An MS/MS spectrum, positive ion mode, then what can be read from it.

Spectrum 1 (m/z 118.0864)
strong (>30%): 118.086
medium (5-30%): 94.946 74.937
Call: Ion formula probably C5H12NO2+. tR 10.5 min.

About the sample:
Sample origin: Citrus sinensis
MS platform: maXis 4G
Preparation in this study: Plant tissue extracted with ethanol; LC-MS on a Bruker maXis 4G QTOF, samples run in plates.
Genotype: rootstock: Swingle
Hlb disease rating: 1
Material: Budwood
Health: Survivor
Strain: Hamlin
Study: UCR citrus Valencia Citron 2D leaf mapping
